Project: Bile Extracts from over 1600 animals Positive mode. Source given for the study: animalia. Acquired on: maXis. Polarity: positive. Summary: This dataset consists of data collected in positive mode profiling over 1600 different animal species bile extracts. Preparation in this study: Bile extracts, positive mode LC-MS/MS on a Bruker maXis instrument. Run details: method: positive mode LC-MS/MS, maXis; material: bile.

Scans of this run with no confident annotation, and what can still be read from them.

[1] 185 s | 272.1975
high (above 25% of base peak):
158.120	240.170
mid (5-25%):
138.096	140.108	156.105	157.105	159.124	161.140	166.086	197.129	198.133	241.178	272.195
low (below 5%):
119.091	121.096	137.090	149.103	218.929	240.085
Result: By mass alone: 140.108 C8H14NO+. No formula scored well. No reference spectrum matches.

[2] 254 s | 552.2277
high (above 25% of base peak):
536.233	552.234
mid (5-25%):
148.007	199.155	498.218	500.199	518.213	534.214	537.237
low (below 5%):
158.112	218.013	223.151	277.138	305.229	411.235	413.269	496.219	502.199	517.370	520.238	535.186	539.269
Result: Tentative composition C27H35N3NaO8+. This scan alone may not settle the call.

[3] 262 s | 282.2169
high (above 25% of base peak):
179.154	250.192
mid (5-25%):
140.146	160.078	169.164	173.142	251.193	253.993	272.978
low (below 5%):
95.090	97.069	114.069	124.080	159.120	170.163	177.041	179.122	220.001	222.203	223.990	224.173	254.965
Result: Mass differences fit CH4O to 250.192. Candidate ion formulas, none certain: C15H28N3O2+ (score 0.12, explains 28%). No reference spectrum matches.

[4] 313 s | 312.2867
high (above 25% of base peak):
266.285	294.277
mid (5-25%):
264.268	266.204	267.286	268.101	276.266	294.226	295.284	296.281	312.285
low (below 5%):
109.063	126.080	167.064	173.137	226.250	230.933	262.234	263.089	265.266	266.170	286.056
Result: Mass differences fit H2O to 294.277, 2 H2O to 276.266. Ion formula C19H38NO2+; adduct and structure open. This scan alone may not settle the call.

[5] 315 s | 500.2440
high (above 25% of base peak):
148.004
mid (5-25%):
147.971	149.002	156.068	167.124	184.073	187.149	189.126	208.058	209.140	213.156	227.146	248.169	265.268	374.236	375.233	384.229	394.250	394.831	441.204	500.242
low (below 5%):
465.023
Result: Tentative composition C26H39NNaO5S+.

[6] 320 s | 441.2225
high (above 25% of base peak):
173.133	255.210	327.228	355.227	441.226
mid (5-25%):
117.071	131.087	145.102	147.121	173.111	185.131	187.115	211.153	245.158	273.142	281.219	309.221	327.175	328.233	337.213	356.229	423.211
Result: Mass differences fit H2O to 423.211. Tentative composition C24H34NaO6+. This scan alone may not settle the call.

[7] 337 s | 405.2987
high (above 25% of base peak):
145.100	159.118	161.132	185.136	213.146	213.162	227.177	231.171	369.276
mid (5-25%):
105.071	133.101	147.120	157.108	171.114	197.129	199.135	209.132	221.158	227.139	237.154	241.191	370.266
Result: Main product ions: 369.276 C25H37O2+, 213.162 C16H21+, 209.132 C16H17+, 161.132 C12H17+, 145.100 C11H13+, 105.071 C8H9+. Ion formula C25H41O4+; adduct and structure open. Much of the strong signal is not assigned to this ion.

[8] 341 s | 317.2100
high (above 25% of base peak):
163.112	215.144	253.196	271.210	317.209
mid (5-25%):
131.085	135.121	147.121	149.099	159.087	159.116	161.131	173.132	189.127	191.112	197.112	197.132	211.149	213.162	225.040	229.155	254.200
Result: Mass differences fit CH2O2 + H2O to 253.196. Ion formula C20H29O3+; adduct and structure open.

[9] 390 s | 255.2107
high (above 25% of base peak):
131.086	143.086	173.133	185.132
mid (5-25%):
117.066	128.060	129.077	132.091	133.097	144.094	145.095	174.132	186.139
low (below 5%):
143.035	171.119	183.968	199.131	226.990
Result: Tentative composition C19H27+. May be an in-source fragment.

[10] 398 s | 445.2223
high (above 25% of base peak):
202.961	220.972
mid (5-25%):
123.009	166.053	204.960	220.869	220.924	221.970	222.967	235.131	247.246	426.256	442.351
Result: Peaks explained: 220.972 C4H6NaO7S+, 202.961 C4H4NaO6S+. [M+Na]+ of C20H38O7S, probably Docusate, CCCCC(CC)COC(=O)CC(C(=O)OCC(CC)CCCC)S(=O)(=O)O. Class: Fatty Acyls.
Candidates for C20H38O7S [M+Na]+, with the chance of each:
Docusate, CCCCC(CC)COC(=O)CC(C(=O)OCC(CC)CCCC)S(=O)(=O)O: 0.87
something else: 0.13

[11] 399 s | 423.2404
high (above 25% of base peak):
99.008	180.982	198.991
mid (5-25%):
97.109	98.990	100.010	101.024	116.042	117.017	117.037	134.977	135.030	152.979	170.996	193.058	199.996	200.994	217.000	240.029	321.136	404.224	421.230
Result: Tentatively Docusate, CCCCC(CC)COC(=O)CC(C(=O)OCC(CC)CCCC)S(=O)(=O)O or a related isomer (C20H38O7S, [M+H]+). Class: Fatty Acyls.
Candidates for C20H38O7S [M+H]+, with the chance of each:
Docusate, CCCCC(CC)COC(=O)CC(C(=O)OCC(CC)CCCC)S(=O)(=O)O: 0.34
1,4-dioctoxy-1,4-dioxobutane-2-sulfonic acid, CCCCCCCCOC(=O)CC(C(=O)OCCCCCCCC)S(=O)(=O)O: 0.10
something else: 0.56

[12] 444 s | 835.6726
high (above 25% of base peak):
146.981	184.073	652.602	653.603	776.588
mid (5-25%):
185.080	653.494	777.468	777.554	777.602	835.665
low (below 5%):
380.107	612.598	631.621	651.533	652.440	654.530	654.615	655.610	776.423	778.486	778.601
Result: Tentatively the lipid SM 44:5;O2 (C49H91N2O6P, [M+H]+). This scan alone may not settle the call.

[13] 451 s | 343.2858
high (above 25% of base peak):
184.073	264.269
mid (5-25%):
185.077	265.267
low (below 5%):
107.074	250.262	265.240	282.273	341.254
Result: Candidate ion formulas, none certain: C21H35N4+ (score 0.11, explains 64%). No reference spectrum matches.

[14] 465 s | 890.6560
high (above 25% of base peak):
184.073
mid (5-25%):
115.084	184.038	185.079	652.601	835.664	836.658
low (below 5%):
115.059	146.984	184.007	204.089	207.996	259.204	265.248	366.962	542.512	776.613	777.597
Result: Likely formula C52H92NO8P ([M+H]+, ion C52H93NO8P+). This scan alone may not settle the call.

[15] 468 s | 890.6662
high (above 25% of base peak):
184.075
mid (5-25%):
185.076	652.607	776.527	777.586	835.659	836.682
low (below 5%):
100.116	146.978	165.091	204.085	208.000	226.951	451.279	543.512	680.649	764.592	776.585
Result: Likely formula C52H92NO8P ([M+H]+, ion C52H93NO8P+). Class: Glycerophospholipids.

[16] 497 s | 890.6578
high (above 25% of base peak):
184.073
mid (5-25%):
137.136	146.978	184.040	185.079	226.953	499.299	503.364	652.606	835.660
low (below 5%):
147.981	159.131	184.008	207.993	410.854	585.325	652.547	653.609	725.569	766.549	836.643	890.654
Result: Likely formula C52H92NO8P ([M+H]+, ion C52H93NO8P+).

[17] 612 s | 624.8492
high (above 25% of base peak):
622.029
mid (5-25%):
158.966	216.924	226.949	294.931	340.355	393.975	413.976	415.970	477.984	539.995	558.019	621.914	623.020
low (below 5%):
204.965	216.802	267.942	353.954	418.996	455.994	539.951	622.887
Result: Likely inorganic or metal-containing ion.

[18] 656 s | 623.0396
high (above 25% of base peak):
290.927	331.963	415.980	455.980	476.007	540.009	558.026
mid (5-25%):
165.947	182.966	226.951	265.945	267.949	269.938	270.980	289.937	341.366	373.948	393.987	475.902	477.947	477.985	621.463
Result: Likely inorganic or metal-containing ion.

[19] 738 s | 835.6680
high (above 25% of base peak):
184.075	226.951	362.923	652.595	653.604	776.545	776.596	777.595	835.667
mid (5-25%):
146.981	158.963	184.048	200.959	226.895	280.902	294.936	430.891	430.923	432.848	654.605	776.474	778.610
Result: Mass differences fit C3H9N to 776.596. Ion formula C47H93N2NaO6P+; adduct and structure open.
